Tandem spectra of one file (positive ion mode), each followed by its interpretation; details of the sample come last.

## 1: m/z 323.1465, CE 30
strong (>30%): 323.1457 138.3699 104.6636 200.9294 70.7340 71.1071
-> Tentative composition C15H24NaO6+. This ion alone may not settle the call. Much of the strong signal is not assigned to this ion. The spectrum may be mixed. It comes off at 4.9 min.

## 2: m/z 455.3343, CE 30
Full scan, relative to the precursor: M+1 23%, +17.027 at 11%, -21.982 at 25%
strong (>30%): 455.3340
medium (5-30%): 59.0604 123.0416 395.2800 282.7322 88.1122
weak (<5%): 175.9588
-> Tentative composition C24H48NaO6+. This ion alone may not settle the call. It comes off at 4.9 min.

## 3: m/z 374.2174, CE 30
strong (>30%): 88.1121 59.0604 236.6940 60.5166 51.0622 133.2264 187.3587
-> Tentative composition C18H32NO7+. A better scan would help confirm this. Much of the strong signal is not assigned to this ion. The spectrum may be mixed. It comes off at 4.9 min.

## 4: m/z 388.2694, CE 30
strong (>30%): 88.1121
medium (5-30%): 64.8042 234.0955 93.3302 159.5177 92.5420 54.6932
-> Tentative composition C20H38NO6+. A better scan would help confirm this. Much of the strong signal is not assigned to this ion. The spectrum may be mixed. It comes off at 4.9 min.

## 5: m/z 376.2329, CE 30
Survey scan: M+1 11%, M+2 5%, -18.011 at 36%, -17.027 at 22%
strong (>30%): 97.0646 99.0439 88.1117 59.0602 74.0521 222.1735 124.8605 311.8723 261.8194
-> Tentative composition C18H34NO7+. A better scan would help confirm this. Much of the strong signal is not assigned to this ion. It comes off at 4.9 min.

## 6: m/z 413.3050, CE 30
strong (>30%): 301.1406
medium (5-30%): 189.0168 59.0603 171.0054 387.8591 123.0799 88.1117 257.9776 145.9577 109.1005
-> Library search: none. Formula: undetermined. Fragments with one fitting formula: 123.0799 C8H11O+, 88.1117 C5H14N+, 59.0603 C2H7N2+. The spectrum may be mixed. It comes off at 4.9 min.

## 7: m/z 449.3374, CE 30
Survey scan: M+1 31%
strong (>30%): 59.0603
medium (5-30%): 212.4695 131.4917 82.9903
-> Tentative composition C26H45N2O4+. A better scan would help confirm this. Confidence 0.83. It comes off at 4.9 min.
Fragment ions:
59.0603 C2H7N2+

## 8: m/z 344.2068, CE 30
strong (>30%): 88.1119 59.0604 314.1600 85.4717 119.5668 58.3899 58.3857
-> Tentative composition C17H30NO6+. This ion alone may not settle the call. Much of the strong signal is not assigned to this ion. The spectrum may be mixed. It comes off at 4.9 min.

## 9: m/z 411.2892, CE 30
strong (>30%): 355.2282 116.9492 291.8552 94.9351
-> Tentative composition C27H39O3+. A better scan would help confirm this. The spectrum may be mixed. It comes off at 4.9 min.

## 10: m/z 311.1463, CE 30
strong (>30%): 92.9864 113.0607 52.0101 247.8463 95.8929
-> Ion formula C14H24NaO6+; adduct and structure open. This ion alone may not settle the call. Much of the strong signal is not assigned to this ion. The spectrum may be mixed. It comes off at 4.9 min.

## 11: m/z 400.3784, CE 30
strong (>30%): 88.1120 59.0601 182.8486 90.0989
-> Ion formula C24H50NO3+; adduct and structure open. Much of the strong signal is not assigned to this ion. The spectrum may be mixed. It comes off at 5.0 min.

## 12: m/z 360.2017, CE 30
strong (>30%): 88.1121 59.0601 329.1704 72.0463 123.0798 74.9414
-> Tentative composition C17H30NO7+. This ion alone may not settle the call. The spectrum may be mixed. It comes off at 5.0 min.

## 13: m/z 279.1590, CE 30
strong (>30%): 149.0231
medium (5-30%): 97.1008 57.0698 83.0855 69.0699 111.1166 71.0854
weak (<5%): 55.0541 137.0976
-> C16H23O4+; most likely C16H22O4 as [M+H]+. No structure assigned. Class: Benzene and substituted derivatives. Confidence 0.95. The spectrum may be mixed. It comes off at 5.0 min.
Fragment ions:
149.0231 C8H5O3+ (loss of C8H18O)
111.1166 C8H15+ (loss of C8H8O4)
97.1008 C7H13+ (loss of C9H10O4)
83.0855 C6H11+ (loss of C10H12O4)
71.0854 C5H11+
69.0699 C5H9+
57.0698 C4H9+
Candidates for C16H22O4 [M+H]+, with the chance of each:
Dibutyl phthalate, CCCCOC(=O)c1ccccc1C(=O)OCCCC (0.30)
Diisobutyl phthalate, CC(C)COC(=O)c1ccccc1C(=O)OCC(C)C (0.08)
other (0.62)

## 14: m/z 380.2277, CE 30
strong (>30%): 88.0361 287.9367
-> Tentative composition C17H34NO8+. This ion alone may not settle the call. The spectrum may be mixed. It comes off at 5.0 min.

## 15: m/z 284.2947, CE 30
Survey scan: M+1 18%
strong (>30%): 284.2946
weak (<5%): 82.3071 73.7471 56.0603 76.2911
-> Tentative composition C18H38NO+. A better scan would help confirm this. It comes off at 5.0 min.

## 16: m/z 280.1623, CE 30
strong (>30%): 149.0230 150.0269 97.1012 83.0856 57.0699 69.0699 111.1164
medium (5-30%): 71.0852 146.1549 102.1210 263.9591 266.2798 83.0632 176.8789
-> Ion formula C16H23O4+; adduct and structure open. Class: Benzene and substituted derivatives. What was isolated is the M+1 isotope of that ion. Confidence 0.98. The spectrum may be mixed. It comes off at 5.0 min.

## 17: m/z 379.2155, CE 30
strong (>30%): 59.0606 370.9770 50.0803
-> Tentative composition C17H32NO8+. What was isolated is the M+1 isotope of that ion. The spectrum may be mixed. It comes off at 5.0 min.

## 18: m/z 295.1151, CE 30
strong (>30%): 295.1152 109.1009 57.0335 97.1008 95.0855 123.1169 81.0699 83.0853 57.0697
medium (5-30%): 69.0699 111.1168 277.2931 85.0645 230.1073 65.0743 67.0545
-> C13H20NaO6+; most likely C13H20O6 as [M+Na]+. No structure assigned. This ion alone may not settle the call. Confidence 0.87. The spectrum may be mixed. It comes off at 5.0 min.
Fragment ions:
295.1152 C13H20NaO6+ (precursor)
123.1169 C9H15+ (loss of C4H5NaO6)
111.1168 C8H15+ (loss of C5H5NaO6)
109.1009 C8H13+ (loss of C5H7NaO6)
97.1008 C7H13+ (loss of C6H7NaO6)
95.0855 C7H11+
85.0645 C5H9O+
83.0853 C6H11+
81.0699 C6H9+
69.0699 C5H9+
67.0545 C5H7+
57.0697 C4H9+
57.0335 C3H5O+

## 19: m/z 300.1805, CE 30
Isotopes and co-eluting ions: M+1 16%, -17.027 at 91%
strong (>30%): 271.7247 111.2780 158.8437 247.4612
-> Tentative composition C15H26NO5+. A better scan would help confirm this. Much of the strong signal is not assigned to this ion. It comes off at 5.0 min.

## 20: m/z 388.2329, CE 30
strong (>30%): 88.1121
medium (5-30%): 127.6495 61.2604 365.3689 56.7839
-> Tentative composition C19H34NO7+. A better scan would help confirm this. Confidence 0.83. The spectrum may be mixed. It comes off at 5.0 min.
Fragment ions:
88.1121 C5H14N+

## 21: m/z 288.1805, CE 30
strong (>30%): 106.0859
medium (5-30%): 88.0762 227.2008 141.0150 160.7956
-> Ion formula C14H26NO5+; adduct and structure open. A better scan would help confirm this. Confidence 0.90. The spectrum may be mixed. It comes off at 5.0 min.
Fragment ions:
106.0859 C4H12NO2+ (loss of C10H14O3)
88.0762 C4H10NO+

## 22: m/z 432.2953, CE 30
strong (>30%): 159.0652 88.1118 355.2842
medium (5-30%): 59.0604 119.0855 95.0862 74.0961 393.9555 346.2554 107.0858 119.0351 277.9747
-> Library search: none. Formula candidates: C22H42NO7+, score 0.80. If C22H42NO7+: fragments: 355.2842 C21H39O4+, 159.0652 C7H11O4+, 119.0855 C9H11+, 107.0858 C8H11+, 95.0862 C7H11+, 88.1118 C5H14N+, 74.0961 C4H12N+. The spectrum may be mixed. It comes off at 5.0 min.

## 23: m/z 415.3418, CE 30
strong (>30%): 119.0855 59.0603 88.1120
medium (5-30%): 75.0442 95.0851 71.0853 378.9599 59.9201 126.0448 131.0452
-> C24H47O5+; most likely C24H46O5 as [M+H]+. No structure assigned. Class: Glycerolipids. A better scan would help confirm this. Confidence 0.76. The spectrum may be mixed. It comes off at 5.0 min.
Fragment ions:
119.0855 C9H11+
95.0851 C7H11+
75.0442 C3H7O2+
71.0853 C5H11+
Candidates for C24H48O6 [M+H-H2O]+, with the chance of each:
3-(2,3-Dihydroxypropoxy)-2-hydroxypropyl stearate, CCCCCCCCCCCCCCCCCC(=O)OCC(O)COCC(O)CO (0.10)
[2-(2,3-dihydroxypropoxy)-3-hydroxypropyl] octadecanoate, CCCCCCCCCCCCCCCCCC(=O)OCC(CO)OCC(O)CO (0.03)
other (0.87)

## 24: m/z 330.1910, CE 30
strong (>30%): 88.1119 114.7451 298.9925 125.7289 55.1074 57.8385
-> Tentative composition C16H28NO6+. A better scan would help confirm this. Much of the strong signal is not assigned to this ion. The spectrum may be mixed. It comes off at 5.0 min.

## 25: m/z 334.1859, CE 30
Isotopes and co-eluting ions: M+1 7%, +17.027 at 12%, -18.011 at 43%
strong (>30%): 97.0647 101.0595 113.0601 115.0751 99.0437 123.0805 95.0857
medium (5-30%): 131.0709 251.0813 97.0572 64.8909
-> C15H28NO7+; most likely C15H24O7 as [M+NH4]+. No structure assigned. Confidence 0.77. It comes off at 5.0 min.
Fragment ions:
131.0709 C6H11O3+
123.0805 C8H11O+
115.0751 C6H11O2+
113.0601 C6H9O2+
101.0595 C5H9O2+
99.0437 C5H7O2+
97.0647 C6H9O+
95.0857 C7H11+

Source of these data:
Instrument: Thermo Orbitrap ID-X Tribrid
Study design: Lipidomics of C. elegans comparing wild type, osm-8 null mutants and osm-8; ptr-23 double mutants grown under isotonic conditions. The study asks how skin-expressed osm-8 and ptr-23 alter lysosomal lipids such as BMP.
Run type: pooled QC
Method: positive mode lipidomics, C18
Sample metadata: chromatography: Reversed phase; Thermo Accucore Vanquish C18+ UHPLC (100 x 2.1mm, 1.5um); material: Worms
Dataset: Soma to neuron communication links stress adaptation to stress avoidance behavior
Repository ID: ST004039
